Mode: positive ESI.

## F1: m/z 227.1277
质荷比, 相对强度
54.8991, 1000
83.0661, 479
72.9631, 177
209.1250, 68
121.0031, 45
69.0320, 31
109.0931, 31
Composition C12H19O4+; not identified further. A better scan would help confirm this. Some main peaks are unassigned, so the spectrum may be mixed. Observed at 3553 s.

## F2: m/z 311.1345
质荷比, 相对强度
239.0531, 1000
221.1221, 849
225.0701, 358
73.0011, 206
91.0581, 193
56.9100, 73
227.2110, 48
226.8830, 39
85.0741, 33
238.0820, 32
Likely siloxane background ion. A better scan would help confirm this. (p = 0.93). Observed at 3553 s.

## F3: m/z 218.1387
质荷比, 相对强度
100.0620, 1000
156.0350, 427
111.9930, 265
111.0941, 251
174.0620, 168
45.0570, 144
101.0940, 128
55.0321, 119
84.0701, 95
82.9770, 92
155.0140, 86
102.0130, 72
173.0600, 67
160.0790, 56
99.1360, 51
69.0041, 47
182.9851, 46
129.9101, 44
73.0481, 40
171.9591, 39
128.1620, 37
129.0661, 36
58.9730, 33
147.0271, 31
Ion formula probably C10H20NO4+. Some main peaks are unassigned, so the spectrum may be mixed. Observed at 3553 s.

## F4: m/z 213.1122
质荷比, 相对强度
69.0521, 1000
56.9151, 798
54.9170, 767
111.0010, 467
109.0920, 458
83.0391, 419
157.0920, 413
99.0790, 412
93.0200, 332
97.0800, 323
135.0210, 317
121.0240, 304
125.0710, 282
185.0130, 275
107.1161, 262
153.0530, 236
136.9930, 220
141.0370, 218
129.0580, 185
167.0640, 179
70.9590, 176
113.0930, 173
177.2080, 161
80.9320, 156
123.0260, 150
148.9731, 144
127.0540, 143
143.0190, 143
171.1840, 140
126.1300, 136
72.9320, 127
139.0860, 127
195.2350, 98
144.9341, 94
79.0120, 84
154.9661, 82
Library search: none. No formula scored well. Observed at 3553 s.

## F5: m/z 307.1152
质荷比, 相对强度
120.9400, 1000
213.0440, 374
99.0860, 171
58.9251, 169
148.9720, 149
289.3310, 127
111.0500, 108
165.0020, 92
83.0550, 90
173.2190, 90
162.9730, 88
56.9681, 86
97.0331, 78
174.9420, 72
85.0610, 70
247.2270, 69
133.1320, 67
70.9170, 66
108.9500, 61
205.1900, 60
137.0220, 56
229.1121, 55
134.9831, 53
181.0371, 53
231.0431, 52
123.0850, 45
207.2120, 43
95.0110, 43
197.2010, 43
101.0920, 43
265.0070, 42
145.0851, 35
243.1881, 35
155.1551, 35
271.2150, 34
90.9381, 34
Ion formula probably C14H20NaO6+. This ion alone may not settle the call. Some main peaks are unassigned, so the spectrum may be mixed. Observed at 3553 s.

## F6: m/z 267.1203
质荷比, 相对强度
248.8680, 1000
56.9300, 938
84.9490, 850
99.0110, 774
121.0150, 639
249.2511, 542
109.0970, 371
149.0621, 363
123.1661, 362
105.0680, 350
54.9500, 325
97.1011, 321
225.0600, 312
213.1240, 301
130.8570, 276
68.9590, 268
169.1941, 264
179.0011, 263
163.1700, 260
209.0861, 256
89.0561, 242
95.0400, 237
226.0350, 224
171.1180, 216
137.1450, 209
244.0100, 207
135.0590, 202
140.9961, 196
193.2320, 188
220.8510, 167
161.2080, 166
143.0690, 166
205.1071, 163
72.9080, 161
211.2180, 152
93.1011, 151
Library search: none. No formula scored well. Losses from the precursor: C6H10O5 to 105.0680. Observed at 3553 s.

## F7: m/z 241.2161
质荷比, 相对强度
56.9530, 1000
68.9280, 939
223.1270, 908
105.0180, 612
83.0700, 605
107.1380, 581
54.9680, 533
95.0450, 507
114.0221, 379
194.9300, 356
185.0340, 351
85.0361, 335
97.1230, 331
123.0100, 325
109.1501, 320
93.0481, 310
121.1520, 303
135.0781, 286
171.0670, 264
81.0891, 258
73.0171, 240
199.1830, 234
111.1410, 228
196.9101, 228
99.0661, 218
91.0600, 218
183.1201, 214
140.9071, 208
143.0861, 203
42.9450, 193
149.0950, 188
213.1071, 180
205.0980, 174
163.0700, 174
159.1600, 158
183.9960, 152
Ion formula probably C15H29O2+. Some main peaks are unassigned, so the spectrum may be mixed. Observed at 3553 s.

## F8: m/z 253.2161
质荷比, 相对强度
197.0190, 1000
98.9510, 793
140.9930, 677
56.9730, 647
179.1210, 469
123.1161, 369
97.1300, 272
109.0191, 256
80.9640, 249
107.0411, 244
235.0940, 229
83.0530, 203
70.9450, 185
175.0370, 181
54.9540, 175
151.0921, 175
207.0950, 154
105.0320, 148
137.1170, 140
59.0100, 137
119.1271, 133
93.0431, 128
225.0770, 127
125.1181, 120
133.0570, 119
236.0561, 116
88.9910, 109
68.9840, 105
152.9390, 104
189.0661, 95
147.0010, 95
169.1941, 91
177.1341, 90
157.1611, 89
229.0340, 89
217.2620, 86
Ion formula probably C16H29O2+. Some main peaks are unassigned, so the spectrum may be mixed. Observed at 3553 s.

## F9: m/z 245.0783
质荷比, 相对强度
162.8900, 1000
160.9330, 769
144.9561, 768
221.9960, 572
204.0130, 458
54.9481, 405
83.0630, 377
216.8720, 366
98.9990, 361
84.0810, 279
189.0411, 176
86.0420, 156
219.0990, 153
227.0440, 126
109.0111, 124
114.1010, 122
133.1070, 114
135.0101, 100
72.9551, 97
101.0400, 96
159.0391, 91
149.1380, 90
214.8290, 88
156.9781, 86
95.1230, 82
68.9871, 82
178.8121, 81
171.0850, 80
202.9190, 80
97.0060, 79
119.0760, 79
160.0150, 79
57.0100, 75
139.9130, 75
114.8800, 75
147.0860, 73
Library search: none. No formula scored well. Observed at 3553 s.

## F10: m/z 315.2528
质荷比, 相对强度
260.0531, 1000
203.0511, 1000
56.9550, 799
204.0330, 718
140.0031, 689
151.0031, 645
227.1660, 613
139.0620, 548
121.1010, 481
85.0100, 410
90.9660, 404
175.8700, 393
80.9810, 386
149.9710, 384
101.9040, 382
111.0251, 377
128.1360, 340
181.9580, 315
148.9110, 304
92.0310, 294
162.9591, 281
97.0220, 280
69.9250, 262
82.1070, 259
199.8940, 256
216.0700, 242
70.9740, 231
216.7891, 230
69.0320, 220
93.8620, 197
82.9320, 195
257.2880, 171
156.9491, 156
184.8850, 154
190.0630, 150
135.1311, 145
Ion formula probably C18H35O4+. Some main peaks are unassigned, so the spectrum may be mixed. Observed at 3553 s.

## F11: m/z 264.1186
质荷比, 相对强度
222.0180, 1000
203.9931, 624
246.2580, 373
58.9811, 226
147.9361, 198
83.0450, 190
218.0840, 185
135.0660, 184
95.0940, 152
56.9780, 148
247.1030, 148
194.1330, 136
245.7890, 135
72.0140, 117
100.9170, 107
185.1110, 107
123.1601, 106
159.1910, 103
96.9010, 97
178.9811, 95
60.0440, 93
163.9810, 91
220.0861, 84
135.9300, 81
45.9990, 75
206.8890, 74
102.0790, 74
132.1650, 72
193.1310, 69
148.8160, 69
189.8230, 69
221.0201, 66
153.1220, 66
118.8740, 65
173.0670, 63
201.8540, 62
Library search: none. No formula scored well. Observed at 3554 s.

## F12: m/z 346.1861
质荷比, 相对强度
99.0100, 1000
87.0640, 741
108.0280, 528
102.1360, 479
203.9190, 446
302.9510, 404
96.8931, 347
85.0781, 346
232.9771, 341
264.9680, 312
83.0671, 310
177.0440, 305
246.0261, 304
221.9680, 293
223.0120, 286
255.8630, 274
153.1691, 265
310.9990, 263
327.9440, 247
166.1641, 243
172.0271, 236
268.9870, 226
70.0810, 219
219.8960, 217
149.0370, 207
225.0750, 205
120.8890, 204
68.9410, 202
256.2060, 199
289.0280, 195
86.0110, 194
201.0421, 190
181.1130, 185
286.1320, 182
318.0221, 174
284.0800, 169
Ion formula probably C16H28NO7+. Some main peaks are unassigned, so the spectrum may be mixed. Observed at 3554 s.

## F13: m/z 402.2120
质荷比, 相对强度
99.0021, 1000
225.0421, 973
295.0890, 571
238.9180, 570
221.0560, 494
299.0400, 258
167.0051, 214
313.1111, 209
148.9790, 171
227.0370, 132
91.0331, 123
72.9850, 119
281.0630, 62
Likely siloxane background ion. A better scan would help confirm this. (p = 0.93). Observed at 3554 s.

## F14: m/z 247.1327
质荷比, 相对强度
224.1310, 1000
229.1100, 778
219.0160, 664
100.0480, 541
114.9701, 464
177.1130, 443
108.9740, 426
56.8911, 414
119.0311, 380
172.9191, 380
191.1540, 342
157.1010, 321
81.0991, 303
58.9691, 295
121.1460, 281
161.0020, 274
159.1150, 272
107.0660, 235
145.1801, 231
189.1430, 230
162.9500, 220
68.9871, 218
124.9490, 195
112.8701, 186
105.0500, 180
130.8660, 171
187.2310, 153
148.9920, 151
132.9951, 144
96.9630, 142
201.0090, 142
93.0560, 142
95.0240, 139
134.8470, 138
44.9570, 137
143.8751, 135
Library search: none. No formula scored well. Observed at 3555 s.

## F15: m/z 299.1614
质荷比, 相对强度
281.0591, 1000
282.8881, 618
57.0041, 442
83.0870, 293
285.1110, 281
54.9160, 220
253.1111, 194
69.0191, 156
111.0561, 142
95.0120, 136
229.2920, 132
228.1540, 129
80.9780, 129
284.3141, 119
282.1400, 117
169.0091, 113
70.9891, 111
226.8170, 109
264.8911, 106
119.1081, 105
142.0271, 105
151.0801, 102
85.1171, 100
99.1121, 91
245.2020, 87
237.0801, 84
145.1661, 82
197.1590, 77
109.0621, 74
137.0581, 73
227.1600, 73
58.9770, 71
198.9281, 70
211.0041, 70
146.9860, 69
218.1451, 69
Ion formula probably C17H24NaO3+. This ion alone may not settle the call. Observed at 3555 s.

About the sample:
Source: Homo sapiens
Instrument: Orbitrap Eclipse
Material: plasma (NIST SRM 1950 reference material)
Method: MS/MS in quadrupole linear ion trap
Title: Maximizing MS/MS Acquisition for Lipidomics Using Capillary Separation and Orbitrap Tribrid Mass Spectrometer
Tags: lipidomics, nanoLC, tribrid instrument
